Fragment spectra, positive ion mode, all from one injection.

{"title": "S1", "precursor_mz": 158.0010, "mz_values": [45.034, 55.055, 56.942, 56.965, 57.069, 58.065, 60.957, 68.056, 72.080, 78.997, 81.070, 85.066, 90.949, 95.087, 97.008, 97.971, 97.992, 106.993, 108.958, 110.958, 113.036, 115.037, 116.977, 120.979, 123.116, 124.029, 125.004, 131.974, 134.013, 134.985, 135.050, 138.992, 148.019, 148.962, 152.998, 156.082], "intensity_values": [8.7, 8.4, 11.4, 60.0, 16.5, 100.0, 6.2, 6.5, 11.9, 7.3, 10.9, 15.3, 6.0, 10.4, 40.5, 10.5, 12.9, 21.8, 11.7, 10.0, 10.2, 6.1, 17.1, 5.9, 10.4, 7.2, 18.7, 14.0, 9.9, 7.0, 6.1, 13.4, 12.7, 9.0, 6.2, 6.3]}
Probably not a sample metabolite as such: calcium adduct ion, CaC6H7ONa+. Estimated probability 0.58. RT = 5.0 min

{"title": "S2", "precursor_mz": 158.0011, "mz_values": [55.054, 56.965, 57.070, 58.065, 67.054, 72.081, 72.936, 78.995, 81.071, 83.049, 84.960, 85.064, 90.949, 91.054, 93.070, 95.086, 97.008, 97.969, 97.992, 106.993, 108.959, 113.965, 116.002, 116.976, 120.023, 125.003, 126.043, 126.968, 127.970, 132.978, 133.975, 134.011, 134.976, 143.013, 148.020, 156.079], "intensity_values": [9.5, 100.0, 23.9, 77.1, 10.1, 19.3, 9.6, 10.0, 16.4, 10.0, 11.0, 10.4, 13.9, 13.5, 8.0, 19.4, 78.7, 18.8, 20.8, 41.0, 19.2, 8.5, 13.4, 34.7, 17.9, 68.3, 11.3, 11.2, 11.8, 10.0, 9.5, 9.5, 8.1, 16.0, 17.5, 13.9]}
Probably not a sample metabolite as such: calcium adduct ion, CaC6H7ONa+. Estimated probability 0.58. RT = 5.1 min

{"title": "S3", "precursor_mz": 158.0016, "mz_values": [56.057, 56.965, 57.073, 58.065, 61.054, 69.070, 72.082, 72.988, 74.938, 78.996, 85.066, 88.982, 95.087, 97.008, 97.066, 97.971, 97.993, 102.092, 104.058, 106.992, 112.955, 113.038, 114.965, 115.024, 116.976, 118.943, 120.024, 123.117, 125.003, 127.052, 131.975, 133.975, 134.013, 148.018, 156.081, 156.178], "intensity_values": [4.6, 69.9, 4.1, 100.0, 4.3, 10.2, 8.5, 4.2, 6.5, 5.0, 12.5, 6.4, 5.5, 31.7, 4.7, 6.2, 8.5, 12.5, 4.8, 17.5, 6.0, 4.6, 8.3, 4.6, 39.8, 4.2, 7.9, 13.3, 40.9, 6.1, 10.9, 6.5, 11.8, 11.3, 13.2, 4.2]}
Probably not a sample metabolite as such: calcium adduct ion, CaC6H7ONa+. Estimated probability 0.58. RT = 5.2 min

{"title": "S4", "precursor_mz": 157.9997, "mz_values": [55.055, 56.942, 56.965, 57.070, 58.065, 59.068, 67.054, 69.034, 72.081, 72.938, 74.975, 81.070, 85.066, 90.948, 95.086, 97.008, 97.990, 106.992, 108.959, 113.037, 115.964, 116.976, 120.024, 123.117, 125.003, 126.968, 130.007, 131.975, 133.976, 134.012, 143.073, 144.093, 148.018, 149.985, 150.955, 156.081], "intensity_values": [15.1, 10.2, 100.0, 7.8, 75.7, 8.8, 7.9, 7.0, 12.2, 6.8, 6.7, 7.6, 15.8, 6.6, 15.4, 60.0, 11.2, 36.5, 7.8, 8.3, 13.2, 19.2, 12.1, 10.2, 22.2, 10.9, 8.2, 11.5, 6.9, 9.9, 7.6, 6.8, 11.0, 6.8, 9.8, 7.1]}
Probably not a sample metabolite as such: calcium adduct ion, CaC6H7ONa+. Estimated probability 0.58. RT = 5.3 min

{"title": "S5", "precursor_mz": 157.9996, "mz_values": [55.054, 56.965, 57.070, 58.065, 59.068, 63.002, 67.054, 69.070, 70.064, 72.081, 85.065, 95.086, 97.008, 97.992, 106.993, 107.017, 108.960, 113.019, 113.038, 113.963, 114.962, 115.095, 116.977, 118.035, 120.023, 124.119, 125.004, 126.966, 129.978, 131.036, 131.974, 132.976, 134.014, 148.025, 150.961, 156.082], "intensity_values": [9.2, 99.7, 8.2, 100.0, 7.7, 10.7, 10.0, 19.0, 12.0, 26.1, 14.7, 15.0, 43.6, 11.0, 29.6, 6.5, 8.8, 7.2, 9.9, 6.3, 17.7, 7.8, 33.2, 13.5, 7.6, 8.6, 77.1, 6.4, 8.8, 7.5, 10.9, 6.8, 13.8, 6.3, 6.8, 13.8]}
Probably not a sample metabolite as such: calcium adduct ion, CaC6H7ONa+. Estimated probability 0.58. RT = 5.3 min

{"title": "S6", "precursor_mz": 246.2390, "mz_values": [57.070, 67.054, 70.065, 81.070, 83.048, 85.102, 88.076, 91.054, 93.071, 102.091, 105.069, 106.086, 121.063, 121.101, 123.081, 123.118, 133.102, 138.964, 147.118, 156.974, 161.003, 161.133, 162.008, 166.958, 184.970, 187.053, 198.003, 202.217, 202.980, 205.082, 207.175, 207.984, 223.073, 225.996, 228.233, 246.243], "intensity_values": [4.4, 1.4, 8.0, 3.4, 1.4, 3.1, 13.1, 2.6, 1.7, 5.0, 1.3, 8.7, 1.7, 1.6, 3.5, 2.5, 2.1, 1.5, 1.3, 1.4, 1.3, 1.6, 1.4, 5.1, 9.4, 1.7, 2.5, 1.9, 2.1, 1.3, 5.7, 3.3, 3.0, 1.4, 16.6, 100.0], "annotation": ["C4H9+ loss of C10H23NO2", "C5H7+ loss of C9H25NO2", "C4H8N+ loss of C10H24O2", "C6H9+ loss of C8H23NO2", "", "C6H13+ loss of C8H19NO2", "C4H10NO+ loss of C10H22O", "", "", "C5H12NO+ loss of C9H20O", "", "C4H12NO2+ loss of C10H20", "", "C9H13+ loss of C5H19NO2", "", "C9H15+ loss of C5H17NO2", "", "", "", "", "", "", "", "", "", "", "", "C12H28NO+ loss of C2H4O", "", "", "", "", "", "", "C14H30NO+ loss of H2O", "C14H32NO2+ precursor"]}
C14H32NO2+; most likely C14H31NO2 as [M+H]+. No structure assigned. Estimated probability 0.87. RT = 6.6 min.
Structure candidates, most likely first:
  2-[decyl(2-hydroxyethyl)amino]ethanol, CCCCCCCCCCN(CCO)CCO as [M+H]+, p=19%
  Myristic acid, CCCCCCCCCCCCCC(=O)O as [M+NH4]+, p=11%
  none of these, p=70%

{"title": "S7", "precursor_mz": 230.1719, "mz_values": [55.054, 55.934, 57.070, 67.054, 69.070, 70.073, 71.049, 79.054, 81.070, 83.086, 86.060, 93.071, 95.085, 97.065, 100.076, 105.936, 105.962, 107.086, 111.080, 114.092, 121.102, 125.096, 128.108, 131.974, 145.931, 146.961, 149.132, 159.117, 163.940, 166.159, 167.143, 181.952, 184.169, 185.174, 204.968, 212.165], "intensity_values": [30.0, 24.0, 24.7, 40.4, 85.8, 14.0, 20.8, 20.0, 47.7, 99.7, 27.7, 54.4, 18.8, 31.7, 20.2, 15.0, 12.3, 17.7, 24.9, 24.1, 25.9, 14.6, 13.5, 14.7, 12.9, 24.7, 86.5, 16.0, 26.3, 100.0, 35.8, 47.8, 23.6, 13.6, 15.9, 44.4], "annotation": ["C4H7+ loss of C8H17NO3", "", "C4H9+ loss of C8H15NO3", "C5H7+ loss of C7H17NO3", "C5H9+ loss of C7H15NO3", "", "C4H7O+ loss of C8H17NO2", "C6H7+ loss of C6H17NO3", "C6H9+ loss of C6H15NO3", "C6H11+ loss of C6H13NO3", "C4H8NO+ loss of C8H16O2", "C7H9+ loss of C5H15NO3", "C7H11+ loss of C5H13NO3", "C6H9O+ loss of C6H15NO2", "C5H10NO+ loss of C7H14O2", "", "", "C8H11+ loss of C4H13NO3", "C7H11O+ loss of C5H13NO2", "C6H12NO+ loss of C6H12O2", "C9H13+ loss of C3H11NO3", "C8H13O+ loss of C4H11NO2", "C7H14NO+ loss of C5H10O2", "", "", "", "C11H17+ loss of CH7NO3", "C12H15+ loss of H9NO3", "", "C11H20N+ loss of CH2O2 + H2O", "C11H19O+ loss of CH5NO2", "", "C11H22NO+ loss of CH2O2", "", "", "C12H22NO2+ loss of H2O"]}
Ion formula probably C12H24NO3+. Estimated probability 0.86. RT = 6.7 min

{"title": "S8", "precursor_mz": 226.1767, "mz_values": [55.054, 55.935, 57.070, 67.054, 69.070, 71.086, 79.055, 81.070, 83.086, 93.070, 95.086, 97.065, 97.101, 97.969, 105.934, 107.086, 113.964, 117.978, 121.101, 126.968, 128.950, 131.975, 141.959, 145.929, 146.962, 156.975, 159.970, 163.149, 163.941, 166.958, 174.986, 180.175, 181.159, 181.951, 184.170, 184.969], "intensity_values": [90.0, 17.5, 57.2, 37.2, 51.2, 26.3, 43.5, 100.0, 94.3, 53.6, 52.5, 29.1, 41.1, 44.9, 15.7, 23.5, 21.0, 17.6, 34.4, 22.9, 21.4, 30.4, 36.9, 26.7, 20.2, 21.4, 48.6, 36.8, 25.6, 33.3, 29.3, 44.1, 15.7, 51.2, 20.0, 77.2], "annotation": ["C4H7+ loss of C9H17NO2", "", "C4H9+ loss of C9H15NO2", "C5H7+ loss of C8H17NO2", "C5H9+ loss of C8H15NO2", "C5H11+ loss of C8H13NO2", "C6H7+ loss of C7H17NO2", "C6H9+ loss of C7H15NO2", "C6H11+ loss of C7H13NO2", "C7H9+ loss of C6H15NO2", "C7H11+ loss of C6H13NO2", "C6H9O+ loss of C7H15NO", "C7H13+ loss of C6H11NO2", "", "", "C8H11+ loss of C5H13NO2", "", "", "C9H13+ loss of C4H11NO2", "", "", "", "", "", "", "", "", "C12H19+ loss of CH5NO2", "", "", "", "C12H22N+ loss of CH2O2", "C12H21O+ loss of CH3NO", "", "C11H22NO+ loss of C2H2O", ""]}
Ion formula probably C13H24NO2+. This ion alone may not settle the call. Estimated probability 0.76. RT = 7.1 min

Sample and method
Organism or sample type: Taonia atomaria
Mass spectrometer: LCMS q-TOF
Run details: extract: methanol surface dip (5 s); material: thallus surface
Project: Taonia atomaria intrathallE project LCMS pos
